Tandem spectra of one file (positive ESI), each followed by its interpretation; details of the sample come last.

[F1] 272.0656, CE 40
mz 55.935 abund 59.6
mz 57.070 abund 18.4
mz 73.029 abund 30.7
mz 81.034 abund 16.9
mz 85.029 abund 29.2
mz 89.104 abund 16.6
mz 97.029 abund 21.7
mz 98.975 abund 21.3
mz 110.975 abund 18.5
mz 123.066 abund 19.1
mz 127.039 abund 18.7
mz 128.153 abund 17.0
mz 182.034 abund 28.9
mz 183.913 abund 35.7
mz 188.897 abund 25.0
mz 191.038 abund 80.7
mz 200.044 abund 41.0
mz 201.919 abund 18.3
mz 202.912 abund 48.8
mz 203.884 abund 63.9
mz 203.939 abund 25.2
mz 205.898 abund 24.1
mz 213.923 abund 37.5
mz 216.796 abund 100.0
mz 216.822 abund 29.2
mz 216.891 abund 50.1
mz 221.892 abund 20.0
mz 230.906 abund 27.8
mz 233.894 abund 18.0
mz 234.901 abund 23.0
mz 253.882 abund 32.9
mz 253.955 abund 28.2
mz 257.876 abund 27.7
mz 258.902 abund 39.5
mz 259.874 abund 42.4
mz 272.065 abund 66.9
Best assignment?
Fragments with one fitting formula: 97.029 C5H5O2+, 85.029 C4H5O2+, 81.034 C5H5O+, 73.029 C3H5O2+, 57.070 C4H9+. No formula scored well. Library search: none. The spectrum may be mixed. RT 3.2 min.

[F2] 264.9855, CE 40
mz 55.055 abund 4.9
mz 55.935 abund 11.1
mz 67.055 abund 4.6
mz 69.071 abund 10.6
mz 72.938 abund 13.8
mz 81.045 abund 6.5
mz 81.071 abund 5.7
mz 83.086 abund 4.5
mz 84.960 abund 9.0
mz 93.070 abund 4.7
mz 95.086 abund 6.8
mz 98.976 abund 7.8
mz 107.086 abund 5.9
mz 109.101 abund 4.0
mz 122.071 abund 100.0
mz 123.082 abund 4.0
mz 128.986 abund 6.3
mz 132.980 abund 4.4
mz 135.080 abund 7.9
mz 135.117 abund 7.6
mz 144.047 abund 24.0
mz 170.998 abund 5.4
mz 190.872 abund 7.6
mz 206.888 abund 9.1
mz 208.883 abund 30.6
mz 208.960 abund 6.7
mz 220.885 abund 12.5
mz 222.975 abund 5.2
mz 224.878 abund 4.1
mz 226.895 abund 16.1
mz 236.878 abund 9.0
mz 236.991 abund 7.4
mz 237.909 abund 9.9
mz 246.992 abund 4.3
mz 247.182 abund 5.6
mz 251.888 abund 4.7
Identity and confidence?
Fragments with one fitting formula: 81.045 C4H5N2+. No formula scored well. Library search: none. The spectrum may be mixed. RT 3.2 min.

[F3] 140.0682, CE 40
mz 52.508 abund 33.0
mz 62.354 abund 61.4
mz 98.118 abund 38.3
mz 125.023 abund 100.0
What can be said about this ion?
Tentative composition C5H11NNaO2+. Possibly formed in the source. Some main peaks are unassigned, so the spectrum may be mixed. The spectrum may be mixed. RT 3.2 min.

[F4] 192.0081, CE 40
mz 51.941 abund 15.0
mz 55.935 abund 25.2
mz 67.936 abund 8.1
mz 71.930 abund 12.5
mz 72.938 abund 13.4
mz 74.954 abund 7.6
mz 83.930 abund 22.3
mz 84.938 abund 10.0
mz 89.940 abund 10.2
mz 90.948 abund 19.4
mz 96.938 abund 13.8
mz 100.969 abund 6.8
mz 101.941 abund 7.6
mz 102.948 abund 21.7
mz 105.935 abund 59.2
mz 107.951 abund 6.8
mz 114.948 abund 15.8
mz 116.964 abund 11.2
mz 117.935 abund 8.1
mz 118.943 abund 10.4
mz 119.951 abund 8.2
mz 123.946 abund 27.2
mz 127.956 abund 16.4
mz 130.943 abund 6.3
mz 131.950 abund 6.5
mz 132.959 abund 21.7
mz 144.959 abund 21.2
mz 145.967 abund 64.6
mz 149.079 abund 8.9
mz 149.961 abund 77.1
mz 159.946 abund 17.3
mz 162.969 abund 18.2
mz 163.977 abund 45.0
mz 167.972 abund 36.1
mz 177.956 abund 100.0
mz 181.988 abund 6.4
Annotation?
Likely inorganic or metal-containing ion. (p = 0.80) The spectrum may be mixed. RT 3.1 min.

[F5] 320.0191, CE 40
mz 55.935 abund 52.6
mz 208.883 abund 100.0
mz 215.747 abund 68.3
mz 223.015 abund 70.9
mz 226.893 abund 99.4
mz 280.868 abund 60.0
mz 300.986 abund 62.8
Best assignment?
Likely inorganic or metal-containing ion. (p = 0.65). RT 3.2 min.

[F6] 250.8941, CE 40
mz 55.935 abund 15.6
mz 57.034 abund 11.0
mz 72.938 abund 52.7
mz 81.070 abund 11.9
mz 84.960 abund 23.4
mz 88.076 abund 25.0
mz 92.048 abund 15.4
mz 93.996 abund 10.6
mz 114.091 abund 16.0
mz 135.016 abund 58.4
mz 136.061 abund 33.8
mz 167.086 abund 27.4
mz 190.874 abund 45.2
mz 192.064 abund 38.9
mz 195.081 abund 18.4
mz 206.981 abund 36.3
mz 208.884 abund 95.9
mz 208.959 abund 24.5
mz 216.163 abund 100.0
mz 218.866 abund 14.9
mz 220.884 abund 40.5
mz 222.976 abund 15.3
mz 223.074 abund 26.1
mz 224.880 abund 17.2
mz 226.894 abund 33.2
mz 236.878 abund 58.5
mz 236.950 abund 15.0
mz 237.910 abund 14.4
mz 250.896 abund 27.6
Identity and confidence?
Likely inorganic or metal-containing ion. (p = 0.80) The spectrum may be mixed. RT 3.1 min.

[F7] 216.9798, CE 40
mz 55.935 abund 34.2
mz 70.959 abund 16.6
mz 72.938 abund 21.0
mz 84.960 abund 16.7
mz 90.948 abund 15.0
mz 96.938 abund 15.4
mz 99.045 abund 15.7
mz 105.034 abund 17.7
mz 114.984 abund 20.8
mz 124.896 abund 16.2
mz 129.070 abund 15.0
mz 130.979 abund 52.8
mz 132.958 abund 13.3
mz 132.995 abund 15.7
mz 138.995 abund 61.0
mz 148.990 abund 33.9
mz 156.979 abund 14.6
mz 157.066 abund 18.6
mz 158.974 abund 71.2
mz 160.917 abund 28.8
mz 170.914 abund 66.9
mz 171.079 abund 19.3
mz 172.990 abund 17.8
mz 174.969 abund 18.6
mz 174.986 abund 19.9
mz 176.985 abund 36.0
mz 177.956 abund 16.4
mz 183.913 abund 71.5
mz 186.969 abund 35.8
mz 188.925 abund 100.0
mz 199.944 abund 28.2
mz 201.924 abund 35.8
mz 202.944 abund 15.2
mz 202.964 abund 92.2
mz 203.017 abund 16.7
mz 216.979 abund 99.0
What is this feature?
Likely inorganic or metal-containing ion. (p = 0.80) The spectrum may be mixed. RT 3.2 min.

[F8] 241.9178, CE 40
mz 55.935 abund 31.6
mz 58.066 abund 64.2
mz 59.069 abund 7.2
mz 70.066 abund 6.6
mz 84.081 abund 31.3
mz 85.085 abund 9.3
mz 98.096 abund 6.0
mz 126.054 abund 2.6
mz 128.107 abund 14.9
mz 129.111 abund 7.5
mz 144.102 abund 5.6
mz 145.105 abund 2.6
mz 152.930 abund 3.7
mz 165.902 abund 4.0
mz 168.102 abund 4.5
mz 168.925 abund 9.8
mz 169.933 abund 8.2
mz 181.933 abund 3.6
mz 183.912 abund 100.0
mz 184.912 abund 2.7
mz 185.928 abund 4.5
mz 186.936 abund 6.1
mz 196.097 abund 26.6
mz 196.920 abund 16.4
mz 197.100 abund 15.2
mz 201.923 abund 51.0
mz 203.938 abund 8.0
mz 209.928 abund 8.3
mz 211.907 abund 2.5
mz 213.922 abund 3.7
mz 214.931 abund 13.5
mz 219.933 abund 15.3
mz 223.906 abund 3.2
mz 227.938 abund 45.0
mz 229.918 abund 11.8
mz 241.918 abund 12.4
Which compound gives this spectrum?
Likely iron adduct ion: FeC3H6O7S+. (p = 0.87) The spectrum may be mixed. RT 3.1 min.

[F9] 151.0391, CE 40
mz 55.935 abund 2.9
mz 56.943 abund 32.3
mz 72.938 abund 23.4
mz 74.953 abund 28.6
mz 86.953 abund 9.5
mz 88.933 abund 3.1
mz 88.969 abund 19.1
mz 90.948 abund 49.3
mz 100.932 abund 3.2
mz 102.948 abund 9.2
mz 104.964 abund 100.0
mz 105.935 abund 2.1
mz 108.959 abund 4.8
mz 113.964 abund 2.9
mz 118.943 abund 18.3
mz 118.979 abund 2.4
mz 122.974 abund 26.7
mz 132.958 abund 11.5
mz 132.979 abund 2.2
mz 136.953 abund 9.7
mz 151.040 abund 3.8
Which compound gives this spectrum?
Likely inorganic or metal-containing ion. (p = 0.80) The spectrum may be mixed. RT 3.1 min.

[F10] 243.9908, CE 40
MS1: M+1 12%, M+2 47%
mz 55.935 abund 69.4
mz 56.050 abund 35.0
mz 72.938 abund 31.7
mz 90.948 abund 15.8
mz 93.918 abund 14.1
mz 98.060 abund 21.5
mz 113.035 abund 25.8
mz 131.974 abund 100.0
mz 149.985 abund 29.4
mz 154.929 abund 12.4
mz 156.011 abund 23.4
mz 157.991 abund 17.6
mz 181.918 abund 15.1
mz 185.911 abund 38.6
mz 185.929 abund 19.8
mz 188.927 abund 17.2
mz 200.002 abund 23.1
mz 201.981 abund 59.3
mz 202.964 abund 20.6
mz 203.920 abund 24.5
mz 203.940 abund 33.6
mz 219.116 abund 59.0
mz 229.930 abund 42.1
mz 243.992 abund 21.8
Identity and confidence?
Likely inorganic or metal-containing ion. (p = 0.80). RT 3.1 min.

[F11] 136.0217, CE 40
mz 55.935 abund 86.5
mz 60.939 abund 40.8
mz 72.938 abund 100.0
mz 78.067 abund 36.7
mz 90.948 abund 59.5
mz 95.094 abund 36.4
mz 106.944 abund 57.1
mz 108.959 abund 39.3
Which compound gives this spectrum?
Likely inorganic or metal-containing ion. (p = 0.80) The spectrum may be mixed. RT 3.1 min.

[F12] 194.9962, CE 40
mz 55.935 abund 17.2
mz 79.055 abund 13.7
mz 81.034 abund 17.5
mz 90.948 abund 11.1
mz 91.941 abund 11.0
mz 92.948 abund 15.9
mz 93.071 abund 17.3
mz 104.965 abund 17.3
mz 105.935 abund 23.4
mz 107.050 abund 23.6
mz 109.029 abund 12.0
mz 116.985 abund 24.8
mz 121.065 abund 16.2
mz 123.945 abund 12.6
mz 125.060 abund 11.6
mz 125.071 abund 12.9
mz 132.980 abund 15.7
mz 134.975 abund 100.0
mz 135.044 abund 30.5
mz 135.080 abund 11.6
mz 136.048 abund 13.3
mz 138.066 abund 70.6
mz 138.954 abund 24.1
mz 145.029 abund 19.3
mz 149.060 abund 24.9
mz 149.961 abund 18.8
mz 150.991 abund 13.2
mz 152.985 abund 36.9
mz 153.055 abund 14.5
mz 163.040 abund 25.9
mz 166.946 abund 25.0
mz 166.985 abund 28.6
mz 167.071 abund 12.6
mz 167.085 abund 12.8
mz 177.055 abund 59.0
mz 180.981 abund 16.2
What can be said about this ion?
Precursor loses C2H2O to 152.985, C2H4O2 to 134.975. No formula scored well. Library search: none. The spectrum may be mixed. RT 3.1 min.

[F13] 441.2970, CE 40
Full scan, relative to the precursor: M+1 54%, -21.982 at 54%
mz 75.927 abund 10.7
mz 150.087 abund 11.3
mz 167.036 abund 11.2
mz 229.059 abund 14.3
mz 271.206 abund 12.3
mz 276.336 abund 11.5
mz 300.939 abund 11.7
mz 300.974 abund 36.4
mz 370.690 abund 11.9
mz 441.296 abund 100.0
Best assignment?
Ion formula C26H42NaO4+; adduct and structure open. This ion alone may not settle the call. RT 3.1 min.

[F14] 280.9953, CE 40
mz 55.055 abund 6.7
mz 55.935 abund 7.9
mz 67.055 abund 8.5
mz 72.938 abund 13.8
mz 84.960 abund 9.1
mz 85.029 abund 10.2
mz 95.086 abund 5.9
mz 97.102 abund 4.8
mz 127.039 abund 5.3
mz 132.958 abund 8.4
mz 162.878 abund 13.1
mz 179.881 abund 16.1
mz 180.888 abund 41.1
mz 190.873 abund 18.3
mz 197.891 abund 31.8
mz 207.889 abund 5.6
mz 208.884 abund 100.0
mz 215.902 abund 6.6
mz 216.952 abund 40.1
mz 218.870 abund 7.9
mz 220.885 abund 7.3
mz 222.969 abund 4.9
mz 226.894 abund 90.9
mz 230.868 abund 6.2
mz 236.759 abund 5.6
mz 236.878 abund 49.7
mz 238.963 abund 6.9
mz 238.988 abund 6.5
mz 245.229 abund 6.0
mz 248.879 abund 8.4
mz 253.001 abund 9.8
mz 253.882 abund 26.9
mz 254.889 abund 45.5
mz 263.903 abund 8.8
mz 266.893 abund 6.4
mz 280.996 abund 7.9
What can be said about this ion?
Likely inorganic or metal-containing ion. (p = 0.80) The spectrum may be mixed. RT 3.1 min.

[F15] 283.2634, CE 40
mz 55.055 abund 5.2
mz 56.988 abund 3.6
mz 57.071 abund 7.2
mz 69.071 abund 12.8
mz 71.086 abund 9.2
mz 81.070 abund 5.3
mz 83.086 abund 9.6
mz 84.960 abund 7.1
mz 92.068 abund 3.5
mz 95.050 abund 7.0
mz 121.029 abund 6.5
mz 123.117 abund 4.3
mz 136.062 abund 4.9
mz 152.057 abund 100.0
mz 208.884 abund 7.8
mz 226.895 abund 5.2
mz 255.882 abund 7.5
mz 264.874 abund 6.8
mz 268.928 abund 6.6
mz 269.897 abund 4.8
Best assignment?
Tentative composition C18H35O2+. The call may need more than this one scan. Some main peaks are unassigned, so the spectrum may be mixed. The spectrum may be mixed. RT 3.1 min.

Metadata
Organism: Triticum aestivum
Instrument: Thermo Q Exactive HF-X Orbitrap
Run details: strain: Zhengmai 7698; method: positive polarity, C18; material: grain; extract: 80% methanol; sample source: wheat grains; cultivar: ZM7698
Project: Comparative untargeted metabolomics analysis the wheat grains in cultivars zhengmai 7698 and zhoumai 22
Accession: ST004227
